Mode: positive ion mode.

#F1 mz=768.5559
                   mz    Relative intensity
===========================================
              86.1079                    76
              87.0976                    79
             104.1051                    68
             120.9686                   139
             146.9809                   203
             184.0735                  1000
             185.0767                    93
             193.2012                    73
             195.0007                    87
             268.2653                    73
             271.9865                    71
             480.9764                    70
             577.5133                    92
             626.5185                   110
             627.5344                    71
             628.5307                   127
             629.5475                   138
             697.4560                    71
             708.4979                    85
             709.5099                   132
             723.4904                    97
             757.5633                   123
Assigned ions: 629.5475 C41H73O4+, 120.9686 C2H2O4P+. Tentative composition C43H79NO8P+. Class: Glycerophospholipids. (p = 0.89). Observed at 533 s.

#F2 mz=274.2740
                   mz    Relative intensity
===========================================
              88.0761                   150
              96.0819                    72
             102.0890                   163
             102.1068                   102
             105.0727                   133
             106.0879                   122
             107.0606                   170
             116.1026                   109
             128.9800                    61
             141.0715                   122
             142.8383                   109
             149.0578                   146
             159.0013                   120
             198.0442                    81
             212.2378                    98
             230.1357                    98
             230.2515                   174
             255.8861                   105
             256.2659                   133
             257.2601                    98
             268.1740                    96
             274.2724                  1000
Fragments: 212.2378 C14H30N+, 88.0761 C4H10NO+. Tentative composition C16H36NO2+. Some main peaks are unassigned, so the spectrum may be mixed. Observed at 334 s.

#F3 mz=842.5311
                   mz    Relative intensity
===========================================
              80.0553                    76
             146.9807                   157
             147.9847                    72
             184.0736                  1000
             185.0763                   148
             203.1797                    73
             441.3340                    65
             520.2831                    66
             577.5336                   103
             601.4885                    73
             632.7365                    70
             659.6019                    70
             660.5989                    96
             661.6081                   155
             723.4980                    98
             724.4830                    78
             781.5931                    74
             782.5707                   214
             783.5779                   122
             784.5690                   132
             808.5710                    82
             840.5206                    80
Assigned ions: 723.4980 C41H72O8P+, 203.1797 C15H23+. Tentative composition C48H77NO9P+. Class: Glycerophospholipids. (p = 0.74). Observed at 517 s.

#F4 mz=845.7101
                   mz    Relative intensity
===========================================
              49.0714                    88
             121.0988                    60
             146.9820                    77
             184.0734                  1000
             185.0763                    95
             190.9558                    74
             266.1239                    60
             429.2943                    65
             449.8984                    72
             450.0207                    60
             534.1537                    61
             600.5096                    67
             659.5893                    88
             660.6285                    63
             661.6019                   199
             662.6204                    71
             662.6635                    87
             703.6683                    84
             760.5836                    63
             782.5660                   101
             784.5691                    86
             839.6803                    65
Peaks explained: 660.6285 C43H82NO3+, 600.5096 C35H71NO4P+. Likely the lipid PC O-40:2 (C48H94NO7P, [M+NH4]+). (p = 0.74). Observed at 511 s.

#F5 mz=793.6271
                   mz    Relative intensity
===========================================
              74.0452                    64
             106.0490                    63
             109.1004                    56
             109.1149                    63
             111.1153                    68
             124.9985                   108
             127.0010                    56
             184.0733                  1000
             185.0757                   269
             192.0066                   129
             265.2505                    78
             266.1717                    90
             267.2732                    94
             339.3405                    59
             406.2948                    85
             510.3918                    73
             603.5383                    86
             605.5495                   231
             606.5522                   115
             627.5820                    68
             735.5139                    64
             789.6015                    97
Small ions: 111.1153 C8H15+, 106.0490 C3H8NO3+. Observed at 533 s.

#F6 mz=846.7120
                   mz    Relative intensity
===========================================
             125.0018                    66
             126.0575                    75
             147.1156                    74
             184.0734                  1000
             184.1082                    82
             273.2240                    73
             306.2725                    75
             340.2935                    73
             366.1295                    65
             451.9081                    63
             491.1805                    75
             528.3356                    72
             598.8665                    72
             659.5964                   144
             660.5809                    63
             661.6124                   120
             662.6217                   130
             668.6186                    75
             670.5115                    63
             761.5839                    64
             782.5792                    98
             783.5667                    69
A weak lead: PC O-40:2, C48H94NO7P, [M+NH4]+. The selected precursor is its M+1 isotope peak. (p = 0.69). Observed at 513 s.

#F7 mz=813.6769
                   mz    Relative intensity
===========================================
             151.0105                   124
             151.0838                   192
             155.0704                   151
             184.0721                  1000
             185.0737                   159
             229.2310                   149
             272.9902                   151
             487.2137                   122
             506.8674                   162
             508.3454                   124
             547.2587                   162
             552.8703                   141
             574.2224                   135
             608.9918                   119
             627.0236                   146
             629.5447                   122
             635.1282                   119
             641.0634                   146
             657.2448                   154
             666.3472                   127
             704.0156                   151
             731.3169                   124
Tentative composition C47H94N2O6P+. A better scan would help confirm this. Some main peaks are unassigned, so the spectrum may be mixed. Observed at 391 s.

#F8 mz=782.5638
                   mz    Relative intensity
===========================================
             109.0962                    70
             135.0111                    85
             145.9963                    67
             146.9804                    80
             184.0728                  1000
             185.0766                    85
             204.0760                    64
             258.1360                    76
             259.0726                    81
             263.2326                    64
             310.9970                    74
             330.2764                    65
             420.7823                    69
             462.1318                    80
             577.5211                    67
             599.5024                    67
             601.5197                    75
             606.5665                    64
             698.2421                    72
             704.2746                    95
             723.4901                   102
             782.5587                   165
Precursor loses C3H9N to 723.4901. Fragments: 723.4901 C39H73NaO8P+, 263.2326 C16H32NaO+, 146.9804 C2H5NaO4P+, 145.9963 C2H6NNaO3P+. Tentative composition C42H82NNaO8P+. Class: Glycerophospholipids. (p = 0.66). Observed at 449 s.

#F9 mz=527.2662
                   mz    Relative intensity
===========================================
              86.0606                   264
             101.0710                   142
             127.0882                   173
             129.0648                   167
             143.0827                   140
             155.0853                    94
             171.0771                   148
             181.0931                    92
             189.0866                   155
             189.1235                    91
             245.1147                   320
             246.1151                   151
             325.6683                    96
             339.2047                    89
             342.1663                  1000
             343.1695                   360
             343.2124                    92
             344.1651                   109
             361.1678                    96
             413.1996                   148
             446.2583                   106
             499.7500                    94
Small ions: 155.0853 C12H11+, 101.0710 C4H9N2O+, 86.0606 C4H8NO+. Observed at 177 s.

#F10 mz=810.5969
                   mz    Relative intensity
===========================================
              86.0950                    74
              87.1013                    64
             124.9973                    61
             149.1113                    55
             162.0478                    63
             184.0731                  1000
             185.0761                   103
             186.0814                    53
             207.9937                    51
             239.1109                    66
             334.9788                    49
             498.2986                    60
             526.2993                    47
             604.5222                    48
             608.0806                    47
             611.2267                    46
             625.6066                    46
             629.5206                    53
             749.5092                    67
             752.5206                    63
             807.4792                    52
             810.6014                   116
Fragments: 752.5206 C42H75NO8P+, 86.0950 C5H12N+. Likely the lipid PC 38:4 (C46H84NO8P, [M+H]+). (p = 0.79). Observed at 443 s.

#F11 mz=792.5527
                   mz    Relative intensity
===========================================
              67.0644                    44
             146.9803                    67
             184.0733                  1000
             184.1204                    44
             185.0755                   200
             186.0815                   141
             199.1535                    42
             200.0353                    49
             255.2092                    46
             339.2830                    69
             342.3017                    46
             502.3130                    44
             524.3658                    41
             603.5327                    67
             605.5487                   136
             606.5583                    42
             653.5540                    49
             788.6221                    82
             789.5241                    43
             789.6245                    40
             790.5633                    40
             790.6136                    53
Assigned ions: 605.5487 C39H73O4+, 603.5327 C39H71O4+, 342.3017 C20H40NO3+, 200.0353 C11H6NO3+. Ion C45H79NO8P+, likely [M+H]+ of C45H78NO8P; structure open. Class: Glycerophospholipids. (p = 0.81). Observed at 485 s.

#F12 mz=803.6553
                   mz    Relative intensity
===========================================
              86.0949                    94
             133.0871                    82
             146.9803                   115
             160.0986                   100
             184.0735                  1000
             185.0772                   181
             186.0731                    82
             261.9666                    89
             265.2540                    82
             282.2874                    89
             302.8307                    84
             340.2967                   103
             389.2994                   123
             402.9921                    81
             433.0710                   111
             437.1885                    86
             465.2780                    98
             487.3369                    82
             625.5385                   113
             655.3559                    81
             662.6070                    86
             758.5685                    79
Tentative composition C45H92N2O7P+. Observed at 483 s.

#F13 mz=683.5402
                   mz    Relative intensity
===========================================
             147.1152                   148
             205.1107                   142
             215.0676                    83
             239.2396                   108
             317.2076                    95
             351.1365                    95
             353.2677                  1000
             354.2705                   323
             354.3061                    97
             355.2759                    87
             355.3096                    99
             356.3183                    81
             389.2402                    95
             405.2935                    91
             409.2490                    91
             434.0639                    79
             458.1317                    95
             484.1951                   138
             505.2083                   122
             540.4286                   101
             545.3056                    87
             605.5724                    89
Composition C38H76NaO8+; not identified further. A better scan would help confirm this. (p = 0.91). Observed at 505 s.

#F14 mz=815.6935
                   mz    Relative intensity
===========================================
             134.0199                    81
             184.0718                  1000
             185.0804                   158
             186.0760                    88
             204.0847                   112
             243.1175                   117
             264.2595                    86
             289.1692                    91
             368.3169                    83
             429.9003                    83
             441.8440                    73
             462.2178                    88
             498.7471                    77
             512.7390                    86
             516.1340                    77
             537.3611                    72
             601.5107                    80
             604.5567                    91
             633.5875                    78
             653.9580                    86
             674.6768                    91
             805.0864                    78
Tentative composition C47H96N2O6P+. A better scan would help confirm this. (p = 0.80). Observed at 418 s.

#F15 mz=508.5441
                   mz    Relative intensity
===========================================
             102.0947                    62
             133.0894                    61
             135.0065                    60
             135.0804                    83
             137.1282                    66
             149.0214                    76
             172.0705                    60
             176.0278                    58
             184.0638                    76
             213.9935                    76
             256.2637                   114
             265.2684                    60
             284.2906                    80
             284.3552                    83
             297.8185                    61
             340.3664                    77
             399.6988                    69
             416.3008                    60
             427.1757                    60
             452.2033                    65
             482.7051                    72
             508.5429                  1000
Tentative composition C34H70NO+. A better scan would help confirm this. Observed at 522 s.

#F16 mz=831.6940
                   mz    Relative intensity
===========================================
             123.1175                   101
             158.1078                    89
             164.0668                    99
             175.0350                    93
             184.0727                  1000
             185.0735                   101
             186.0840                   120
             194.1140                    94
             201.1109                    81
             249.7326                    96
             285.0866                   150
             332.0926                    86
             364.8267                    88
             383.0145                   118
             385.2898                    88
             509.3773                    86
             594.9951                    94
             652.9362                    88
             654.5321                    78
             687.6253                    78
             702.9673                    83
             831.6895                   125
Tentative composition C47H96N2O7P+. Observed at 436 s.

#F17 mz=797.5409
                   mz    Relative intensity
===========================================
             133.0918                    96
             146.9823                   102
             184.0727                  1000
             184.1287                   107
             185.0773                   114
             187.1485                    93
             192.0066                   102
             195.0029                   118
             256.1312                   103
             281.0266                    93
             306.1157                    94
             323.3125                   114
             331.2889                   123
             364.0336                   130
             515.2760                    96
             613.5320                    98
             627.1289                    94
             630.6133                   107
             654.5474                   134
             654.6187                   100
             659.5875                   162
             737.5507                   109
Main product ions: 654.5474 C42H72NO4+, 515.2760 C26H44O8P+, 187.1485 C14H19+, 146.9823 C4H4O4P+. Tentative composition C43H78N2O9P+. (p = 0.55). Observed at 487 s.

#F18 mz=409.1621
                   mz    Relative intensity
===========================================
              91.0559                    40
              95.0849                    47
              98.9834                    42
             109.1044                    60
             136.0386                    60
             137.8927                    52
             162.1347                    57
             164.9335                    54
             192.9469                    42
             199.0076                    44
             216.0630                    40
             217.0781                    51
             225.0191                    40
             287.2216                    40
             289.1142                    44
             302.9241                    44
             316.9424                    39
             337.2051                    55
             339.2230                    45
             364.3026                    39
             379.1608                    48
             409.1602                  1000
Tentative composition C22H26NaO6+. A better scan would help confirm this. Observed at 339 s.

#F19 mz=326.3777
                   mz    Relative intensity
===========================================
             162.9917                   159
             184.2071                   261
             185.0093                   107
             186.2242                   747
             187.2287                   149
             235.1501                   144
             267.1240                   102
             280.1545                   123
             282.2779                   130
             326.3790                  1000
Tentative composition C22H48N+. Some main peaks are unassigned, so the spectrum may be mixed. Observed at 468 s.

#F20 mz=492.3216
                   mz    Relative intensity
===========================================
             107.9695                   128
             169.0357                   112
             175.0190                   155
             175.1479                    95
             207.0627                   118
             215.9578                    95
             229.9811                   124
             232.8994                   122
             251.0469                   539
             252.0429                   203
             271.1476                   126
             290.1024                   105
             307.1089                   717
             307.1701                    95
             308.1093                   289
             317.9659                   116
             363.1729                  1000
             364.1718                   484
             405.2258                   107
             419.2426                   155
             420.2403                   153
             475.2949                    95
Tentative composition C28H47NO4P+. This ion alone may not settle the call. (p = 0.69). Observed at 498 s.

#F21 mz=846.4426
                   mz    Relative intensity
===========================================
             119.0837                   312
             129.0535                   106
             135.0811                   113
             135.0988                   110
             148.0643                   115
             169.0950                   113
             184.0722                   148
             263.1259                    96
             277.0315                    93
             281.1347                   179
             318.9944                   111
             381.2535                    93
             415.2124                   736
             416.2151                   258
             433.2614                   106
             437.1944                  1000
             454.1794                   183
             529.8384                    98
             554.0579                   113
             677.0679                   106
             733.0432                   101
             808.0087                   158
Tentative composition C48H64NO12+. This ion alone may not settle the call. (p = 0.74). Observed at 363 s.

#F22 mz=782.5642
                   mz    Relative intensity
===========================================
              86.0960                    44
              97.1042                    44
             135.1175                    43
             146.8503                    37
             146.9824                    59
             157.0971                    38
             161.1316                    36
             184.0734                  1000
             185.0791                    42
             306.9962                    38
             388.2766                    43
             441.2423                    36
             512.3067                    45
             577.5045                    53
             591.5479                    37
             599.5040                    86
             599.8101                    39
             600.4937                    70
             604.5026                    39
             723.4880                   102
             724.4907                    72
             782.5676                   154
Precursor loses C3H9N to 723.4880. Assigned ions: 724.4907 C38H72NNaO8P+, 723.4880 C39H73NaO8P+. Tentative composition C42H82NNaO8P+. Class: Glycerophospholipids. (p = 0.77). Observed at 481 s.

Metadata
Organism listed for the study: Homo sapiens
MS platform: maXis
Preparation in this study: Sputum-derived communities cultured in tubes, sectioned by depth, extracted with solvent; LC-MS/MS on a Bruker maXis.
Sample metadata: treatment: untreated; material: sputum culture section
Dataset: 3D WinCF Tubes
